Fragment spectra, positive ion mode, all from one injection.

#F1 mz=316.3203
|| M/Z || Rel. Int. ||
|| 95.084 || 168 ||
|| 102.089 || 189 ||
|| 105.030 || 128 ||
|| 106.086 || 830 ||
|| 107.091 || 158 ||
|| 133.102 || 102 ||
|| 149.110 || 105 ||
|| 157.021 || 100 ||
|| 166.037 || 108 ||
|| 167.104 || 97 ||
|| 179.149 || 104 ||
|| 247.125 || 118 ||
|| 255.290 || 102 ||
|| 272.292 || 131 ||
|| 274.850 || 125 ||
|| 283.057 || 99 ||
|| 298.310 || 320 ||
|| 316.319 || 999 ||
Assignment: Ion formula probably C19H42NO2+. Elutes at 5.8 min.

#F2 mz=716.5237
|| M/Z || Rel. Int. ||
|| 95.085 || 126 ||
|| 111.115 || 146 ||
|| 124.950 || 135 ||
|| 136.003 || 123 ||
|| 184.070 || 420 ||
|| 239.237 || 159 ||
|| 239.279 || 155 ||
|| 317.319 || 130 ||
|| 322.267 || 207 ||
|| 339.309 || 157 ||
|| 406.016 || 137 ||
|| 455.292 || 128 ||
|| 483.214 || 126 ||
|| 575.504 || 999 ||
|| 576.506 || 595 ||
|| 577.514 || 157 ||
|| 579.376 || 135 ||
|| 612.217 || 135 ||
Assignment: Composition C39H75NO8P+; not identified further. Elutes at 6.2 min.

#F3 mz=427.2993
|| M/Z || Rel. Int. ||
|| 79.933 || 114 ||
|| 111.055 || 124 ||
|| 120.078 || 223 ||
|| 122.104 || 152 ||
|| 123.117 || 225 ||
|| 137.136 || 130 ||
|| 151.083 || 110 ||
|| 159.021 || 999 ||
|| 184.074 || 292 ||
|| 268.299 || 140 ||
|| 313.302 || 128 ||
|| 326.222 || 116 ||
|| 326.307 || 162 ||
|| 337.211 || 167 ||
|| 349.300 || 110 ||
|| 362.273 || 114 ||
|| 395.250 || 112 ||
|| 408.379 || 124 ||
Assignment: By mass alone: 123.117 C9H15+, 111.055 C5H7N2O+. Elutes at 7.8 min.

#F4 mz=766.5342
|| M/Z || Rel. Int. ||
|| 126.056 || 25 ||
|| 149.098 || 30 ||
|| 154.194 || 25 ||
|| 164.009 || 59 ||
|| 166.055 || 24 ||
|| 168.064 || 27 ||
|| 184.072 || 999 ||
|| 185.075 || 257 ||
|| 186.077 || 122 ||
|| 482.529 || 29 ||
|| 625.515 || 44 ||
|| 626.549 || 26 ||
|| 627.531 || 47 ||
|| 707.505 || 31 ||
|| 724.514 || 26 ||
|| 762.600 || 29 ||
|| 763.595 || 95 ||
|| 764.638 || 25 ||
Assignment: Ion formula probably C43H77NO8P+. Elutes at 8.3 min.
Peak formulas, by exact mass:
- m/z 627.531 C41H71O4+
- m/z 184.072 C9H12O4+•

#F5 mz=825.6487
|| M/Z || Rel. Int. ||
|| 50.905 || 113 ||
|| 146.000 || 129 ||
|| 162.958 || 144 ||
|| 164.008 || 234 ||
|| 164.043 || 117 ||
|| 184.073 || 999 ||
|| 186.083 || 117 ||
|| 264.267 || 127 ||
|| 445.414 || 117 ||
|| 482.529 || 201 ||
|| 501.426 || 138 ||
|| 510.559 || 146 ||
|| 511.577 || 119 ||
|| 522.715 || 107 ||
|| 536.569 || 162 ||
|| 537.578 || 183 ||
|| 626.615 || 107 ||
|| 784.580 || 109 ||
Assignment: Ion formula probably C47H90N2O7P+. Elutes at 9.8 min.

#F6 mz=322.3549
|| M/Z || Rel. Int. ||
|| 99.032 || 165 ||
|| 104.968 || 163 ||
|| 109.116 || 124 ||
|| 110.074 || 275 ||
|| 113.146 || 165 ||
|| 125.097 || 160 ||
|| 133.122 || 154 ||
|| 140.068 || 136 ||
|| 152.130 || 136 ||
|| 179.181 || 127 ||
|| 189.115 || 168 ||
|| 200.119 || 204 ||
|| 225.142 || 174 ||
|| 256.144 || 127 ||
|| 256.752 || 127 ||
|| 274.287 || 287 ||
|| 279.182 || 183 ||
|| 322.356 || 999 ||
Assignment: Not annotated. Elutes at 10.1 min.

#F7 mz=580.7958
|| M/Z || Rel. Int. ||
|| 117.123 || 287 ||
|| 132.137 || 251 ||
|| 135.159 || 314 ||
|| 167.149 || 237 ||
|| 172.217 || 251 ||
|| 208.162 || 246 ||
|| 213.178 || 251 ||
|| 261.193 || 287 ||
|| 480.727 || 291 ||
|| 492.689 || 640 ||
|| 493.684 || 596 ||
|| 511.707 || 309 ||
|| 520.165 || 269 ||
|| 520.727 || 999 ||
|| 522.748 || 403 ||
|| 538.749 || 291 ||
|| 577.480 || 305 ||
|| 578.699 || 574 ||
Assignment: Losses from the precursor: C3H6 to 538.749. By mass alone: 132.137 C7H18NO+. Elutes at 10.8 min.

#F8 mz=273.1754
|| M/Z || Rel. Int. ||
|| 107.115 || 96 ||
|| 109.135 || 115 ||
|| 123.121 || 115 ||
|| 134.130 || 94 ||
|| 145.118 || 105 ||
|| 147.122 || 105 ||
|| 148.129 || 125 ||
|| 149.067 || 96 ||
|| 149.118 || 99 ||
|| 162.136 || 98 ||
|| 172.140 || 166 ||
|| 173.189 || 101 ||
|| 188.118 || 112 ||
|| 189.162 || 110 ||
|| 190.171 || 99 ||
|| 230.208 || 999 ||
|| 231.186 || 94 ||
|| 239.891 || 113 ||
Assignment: No annotation. Elutes at 11.1 min.

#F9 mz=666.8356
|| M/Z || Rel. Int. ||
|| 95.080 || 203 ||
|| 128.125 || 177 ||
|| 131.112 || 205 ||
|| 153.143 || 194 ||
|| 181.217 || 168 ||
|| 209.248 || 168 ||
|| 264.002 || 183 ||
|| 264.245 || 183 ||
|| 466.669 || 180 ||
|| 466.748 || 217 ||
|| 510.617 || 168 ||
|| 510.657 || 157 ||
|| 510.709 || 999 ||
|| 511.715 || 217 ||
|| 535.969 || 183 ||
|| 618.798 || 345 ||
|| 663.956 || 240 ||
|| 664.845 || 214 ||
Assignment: Unassigned. Elutes at 11.4 min.

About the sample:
Species named by the depositors: Pseudomonas aeruginosa group
Mass spectrometer: maXis
Study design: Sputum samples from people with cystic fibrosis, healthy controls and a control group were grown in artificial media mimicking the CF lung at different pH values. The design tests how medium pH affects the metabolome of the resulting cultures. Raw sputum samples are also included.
This injection: material: sputum culture in artificial CF medium; setting: pH 5
Project: WinCF pH Experiments
Repository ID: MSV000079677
